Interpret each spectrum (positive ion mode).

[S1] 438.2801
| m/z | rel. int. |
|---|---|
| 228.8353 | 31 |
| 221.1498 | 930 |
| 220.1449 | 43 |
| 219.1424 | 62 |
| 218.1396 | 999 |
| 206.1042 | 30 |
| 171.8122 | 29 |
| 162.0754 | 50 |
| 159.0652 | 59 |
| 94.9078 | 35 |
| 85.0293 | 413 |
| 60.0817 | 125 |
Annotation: By mass alone: 85.0293 C4H5O2+, 60.0817 C3H10N+. Retention time: 2.2 min.

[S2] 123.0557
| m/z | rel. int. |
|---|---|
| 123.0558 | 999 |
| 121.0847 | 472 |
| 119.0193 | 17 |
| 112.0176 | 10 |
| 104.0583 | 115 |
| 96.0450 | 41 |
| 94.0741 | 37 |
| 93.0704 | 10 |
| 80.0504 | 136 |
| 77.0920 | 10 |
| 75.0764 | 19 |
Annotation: Best ion formula, uncertain: C6H7N2O+. This scan alone may not settle the call. Retention time: 4.2 min.

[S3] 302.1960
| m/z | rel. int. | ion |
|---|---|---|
| 302.1969 | 845 | C15H28NO5+ precursor |
| 203.1116 | 88 |  |
| 202.1084 | 999 | C9H16NO4+ |
| 186.9942 | 21 |  |
| 162.0764 | 419 | C6H12NO4+ |
| 145.0497 | 124 | C6H9O4+ |
| 123.1174 | 29 |  |
Annotation: Likely CC1(C)CC(O)CC(C)(C)N1CCOC(=O)CCC(=O)O (C15H27NO5, [M+H]+). Confidence 0.72. Retention time: 5.8 min.
Structure candidates for C15H27NO5 [M+H]+, most likely first: CC1(C)CC(O)CC(C)(C)N1CCOC(=O)CCC(=O)O (0.72) | something else (0.28)

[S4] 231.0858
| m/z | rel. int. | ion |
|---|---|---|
| 158.0535 | 65 |  |
| 157.0500 | 999 | C7H9O4+ loss of C3H6O2 |
| 157.0143 | 85 | C6H5O5+ loss of C4H10O |
| 139.0032 | 132 |  |
| 134.0535 | 55 |  |
| 133.0502 | 850 | C5H9O4+ loss of C5H6O2 |
| 129.0188 | 350 | C5H5O4+ |
| 115.0396 | 130 | C5H7O3+ |
| 111.0084 | 51 | C5H3O3+ |
| 105.0190 | 259 | C3H5O4+ |
| 87.0086 | 32 |  |
| 68.9981 | 82 | C3HO2+ |
Annotation: C10H15O6+; most likely C10H14O6 as [M+H]+. No structure assigned. Confidence 0.77. Retention time: 9.6 min.
Structure candidates, most likely first: 5-ethoxy-3-ethoxycarbonyl-3-hydroxy-5-oxopentanoic acid, CCOC(=O)CC(O)(CC(=O)O)C(=O)OCC as [M+H-H2O]+ (0.07) | CCOC(=O)CC(=O)CC(=O)C(=O)OCC as [M+H]+ (in silico) (0.06) | CCOC(=O)CC(O)(CC(=O)OCC)C(=O)O as [M+H-H2O]+ (0.05) | something else (0.82)

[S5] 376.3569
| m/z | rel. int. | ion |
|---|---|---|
| 376.3580 | 999 | C25H46NO+ precursor |
| 285.2966 | 30 |  |
| 284.2951 | 273 | C18H38NO+ loss of C7H8 |
| 198.1046 | 19 |  |
| 148.8570 | 17 |  |
| 101.1162 | 21 |  |
| 100.1128 | 168 | C6H14N+ |
| 91.0552 | 266 | C7H7+ |
| 58.0660 | 85 | C3H8N+ |
Annotation: C25H46NO+; most likely C25H46NO as [M]+. No structure assigned. Confidence 0.86. Retention time: 9.8 min.
Structure candidates for C25H46NO [M]+, most likely first: C[N+](C)(CCCCCCCCCCCCCCCCO)Cc1ccccc1 (in silico) (0.15) | something else (0.85)

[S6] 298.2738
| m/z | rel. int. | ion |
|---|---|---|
| 281.2676 | 195 |  |
| 280.2641 | 999 | C18H34NO+ loss of H2O |
| 271.0800 | 84 |  |
| 262.2533 | 103 | C18H32N+ loss of 2 H2O |
| 250.2536 | 119 | C17H32N+ loss of CH4O2 |
| 225.0748 | 37 |  |
| 211.0586 | 121 |  |
| 135.1172 | 24 |  |
| 121.1016 | 74 | C9H13+ |
| 107.0864 | 28 |  |
| 95.0862 | 78 | C7H11+ |
| 83.0862 | 36 |  |
| 81.0709 | 79 | C6H9+ |
| 69.0708 | 27 |  |
| 67.0553 | 78 | C5H7+ |
| 57.0709 | 21 |  |
| 56.0505 | 100 | C3H6N+ |
Annotation: Tentatively the lipid SPB 18:2;O2 (C18H35NO2, [M+H]+). Confidence 0.61. Retention time: 9.9 min.

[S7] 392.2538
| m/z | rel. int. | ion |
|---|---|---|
| 375.2491 | 58 |  |
| 374.2441 | 457 | C21H32N3O3+ loss of H2O |
| 309.2003 | 164 |  |
| 308.1974 | 999 | C16H26N3O3+ loss of C5H8O |
| 286.8941 | 40 |  |
| 224.1392 | 72 | C11H18N3O2+ |
| 218.1442 | 30 |  |
| 207.1135 | 198 | C11H15N2O2+ |
| 185.9011 | 33 |  |
| 150.0278 | 67 |  |
| 149.0239 | 878 | C8H5O3+ |
| 124.1568 | 29 |  |
| 92.0436 | 89 |  |
| 76.9529 | 31 |  |
| 71.0866 | 58 | C5H11+ |
| 67.0837 | 30 |  |
| 57.0710 | 642 | C4H9+ |
Annotation: C21H34N3O4+; most likely C21H33N3O4 as [M+H]+. No structure assigned. Confidence 0.86. Retention time: 10.2 min.
Structure candidates for C21H33N3O4 [M+H]+, most likely first: CC(C)(C)C(=O)Nc1cc(NC(=O)C(C)(C)C)c(O)c(NC(=O)C(C)(C)C)c1 (in silico) (0.19) | something else (0.81)

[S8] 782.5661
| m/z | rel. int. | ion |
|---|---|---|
| 185.0781 | 25 |  |
| 184.0741 | 999 |  |
| 146.9826 | 103 | C2H5NaO4P+ |
| 125.0003 | 26 |  |
| 118.1229 | 24 |  |
| 86.0973 | 148 | C5H12N+ |
Annotation: Best ion formula, uncertain: C42H82NNaO8P+. This scan alone may not settle the call. Confidence 0.82. Retention time: 10.3 min.

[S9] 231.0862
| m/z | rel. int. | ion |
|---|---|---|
| 158.0538 | 70 |  |
| 157.0500 | 999 | C7H9O4+ loss of C3H6O2 |
| 157.0143 | 74 | C6H5O5+ loss of C4H10O |
| 139.0034 | 157 |  |
| 134.0535 | 50 |  |
| 133.0502 | 857 | C5H9O4+ loss of C5H6O2 |
| 129.0189 | 367 | C5H5O4+ |
| 115.0396 | 123 | C5H7O3+ |
| 111.0082 | 51 | C5H3O3+ |
| 105.0191 | 283 | C3H5O4+ |
| 87.0085 | 26 |  |
| 68.9981 | 70 | C3HO2+ |
Annotation: C10H15O6+; most likely C10H14O6 as [M+H]+. No structure assigned. Confidence 0.77. Retention time: 10.8 min.
Structure candidates, most likely first: 5-ethoxy-3-ethoxycarbonyl-3-hydroxy-5-oxopentanoic acid, CCOC(=O)CC(O)(CC(=O)O)C(=O)OCC as [M+H-H2O]+ (0.07) | CCOC(=O)CC(=O)CC(=O)C(=O)OCC as [M+H]+ (in silico) (0.06) | CCOC(=O)CC(O)(CC(=O)OCC)C(=O)O as [M+H-H2O]+ (0.05) | something else (0.82)

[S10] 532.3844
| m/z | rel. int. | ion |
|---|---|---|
| 291.8402 | 55 |  |
| 277.2163 | 359 | C18H29O2+ |
| 276.7258 | 49 |  |
| 233.1899 | 330 | C16H25O+ |
| 191.1092 | 61 | C12H15O2+ |
| 177.1129 | 69 |  |
| 165.0910 | 323 | C10H13O2+ |
| 147.0805 | 87 | C10H11O+ |
| 133.0864 | 682 |  |
| 121.0655 | 380 | C8H9O+ |
| 109.1024 | 57 | C8H13+ |
| 92.0447 | 59 |  |
| 92.0397 | 69 |  |
| 90.0643 | 64 |  |
| 89.0606 | 999 |  |
| 59.0613 | 332 |  |
| 57.0709 | 341 | C4H9+ |
| 51.9033 | 51 |  |
Annotation: Likely CC(C)(C)CC(C)(C)c1ccc(OCCOCCOCCOCCOCCOCCOCCO)cc1 (C28H50O8, [M+NH4]+). Likely class: Benzene and substituted derivatives. Confidence 0.76. Retention time: 11.3 min.
Structure candidates for C28H50O8 [M+NH4]+, most likely first: CC(C)(C)CC(C)(C)c1ccc(OCCOCCOCCOCCOCCOCCOCCO)cc1 (0.76) | something else (0.24)

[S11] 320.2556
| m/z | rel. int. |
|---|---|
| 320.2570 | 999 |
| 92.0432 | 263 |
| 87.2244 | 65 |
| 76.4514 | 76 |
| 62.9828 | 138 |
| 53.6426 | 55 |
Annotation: Ion formula C18H35NNaO2+; adduct and structure open. Another ion of the same compound would help confirm this. Retention time: 11.3 min.

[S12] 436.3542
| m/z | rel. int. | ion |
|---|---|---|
| 436.3563 | 999 | C23H51NO4P+ precursor |
| 420.8412 | 47 |  |
| 250.8670 | 45 |  |
| 184.0739 | 692 | C5H15NO4P+ |
| 157.0605 | 40 |  |
| 125.0005 | 698 | C2H6O4P+ |
| 93.8718 | 41 |  |
| 92.0425 | 73 |  |
| 86.0973 | 679 | C5H12N+ |
| 60.0817 | 220 | C3H10N+ |
Annotation: [M+H]+ of C23H50NO4P; a weak lead is 2-[hydroxy(octadecoxy)phosphoryl]oxyethyl-trimethylazanium, CCCCCCCCCCCCCCCCCCOP(=O)([O-])OCC[N+](C)(C)C or something close to it. Confidence 0.68. Retention time: 11.8 min.
Structure candidates, most likely first: 2-[hydroxy(octadecoxy)phosphoryl]oxyethyl-trimethylazanium, CCCCCCCCCCCCCCCCCCOP(=O)([O-])OCC[N+](C)(C)C as [M+H]+ (0.68) | CCCCCCCCCCCCCCCCC(C)OP(=O)(O)OCC[N+](C)(C)C as [M+H]+ (0.03) | something else (0.29)

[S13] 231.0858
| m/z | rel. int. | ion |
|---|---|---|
| 158.0533 | 76 |  |
| 157.0500 | 999 | C7H9O4+ loss of C3H6O2 |
| 157.0140 | 84 | C6H5O5+ loss of C4H10O |
| 139.0032 | 147 |  |
| 134.0534 | 48 |  |
| 133.0502 | 909 | C5H9O4+ loss of C5H6O2 |
| 129.0189 | 372 | C5H5O4+ |
| 115.0395 | 105 | C5H7O3+ |
| 111.0084 | 46 | C5H3O3+ |
| 105.0190 | 239 | C3H5O4+ |
| 92.0425 | 27 |  |
| 87.0085 | 33 |  |
| 68.9982 | 74 | C3HO2+ |
Annotation: C10H15O6+; most likely C10H14O6 as [M+H]+. No structure assigned. Confidence 0.77. Retention time: 11.8 min.
Structure candidates, most likely first: 5-ethoxy-3-ethoxycarbonyl-3-hydroxy-5-oxopentanoic acid, CCOC(=O)CC(O)(CC(=O)O)C(=O)OCC as [M+H-H2O]+ (0.07) | CCOC(=O)CC(=O)CC(=O)C(=O)OCC as [M+H]+ (in silico) (0.06) | CCOC(=O)CC(O)(CC(=O)OCC)C(=O)O as [M+H-H2O]+ (0.05) | something else (0.82)

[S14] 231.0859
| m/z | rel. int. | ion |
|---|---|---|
| 158.0532 | 59 |  |
| 157.0500 | 999 | C7H9O4+ loss of C3H6O2 |
| 157.0140 | 75 | C6H5O5+ loss of C4H10O |
| 139.0031 | 149 |  |
| 134.0532 | 39 |  |
| 133.0502 | 834 | C5H9O4+ loss of C5H6O2 |
| 129.0189 | 393 | C5H5O4+ |
| 115.0396 | 115 | C5H7O3+ |
| 111.0083 | 39 |  |
| 105.0190 | 250 | C3H5O4+ |
| 87.0085 | 41 | C3H3O3+ |
| 68.9982 | 68 | C3HO2+ |
Annotation: C10H15O6+; most likely C10H14O6 as [M+H]+. No structure assigned. Confidence 0.77. Retention time: 12.2 min.
Structure candidates, most likely first: 5-ethoxy-3-ethoxycarbonyl-3-hydroxy-5-oxopentanoic acid, CCOC(=O)CC(O)(CC(=O)O)C(=O)OCC as [M+H-H2O]+ (0.07) | CCOC(=O)CC(=O)CC(=O)C(=O)OCC as [M+H]+ (in silico) (0.06) | CCOC(=O)CC(O)(CC(=O)OCC)C(=O)O as [M+H-H2O]+ (0.05) | something else (0.82)

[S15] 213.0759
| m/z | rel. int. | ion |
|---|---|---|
| 185.0454 | 37 |  |
| 167.0344 | 60 | C8H7O4+ loss of C2H6O |
| 158.0165 | 24 |  |
| 157.0136 | 398 | C6H5O5+ loss of C4H8 |
| 140.0064 | 62 |  |
| 139.0032 | 999 |  |
| 111.0083 | 149 | C5H3O3+ |
| 88.0764 | 42 |  |
| 68.9981 | 38 |  |
Annotation: C10H13O5+; most likely C10H12O5 as [M+H]+. No structure assigned. Confidence 0.77. Retention time: 13.5 min.
Structure candidates for C10H12O5 [M+H]+, most likely first: butyl 2-(2,5-dioxofuran-3-yl)acetate, CCCCOC(=O)CC1=CC(=O)OC1=O (0.08) | 5-butoxycarbonylfuran-2-carboxylic acid, CCCCOC(=O)c1ccc(C(=O)O)o1 (0.04) | CC(C)COC(=O)C=C1C=C(O)C(=O)O1 (0.04) | something else (0.84)

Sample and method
Source: Homo sapiens
Mass spectrometer: Q Exactive
Run details: material: cultured cells
Project: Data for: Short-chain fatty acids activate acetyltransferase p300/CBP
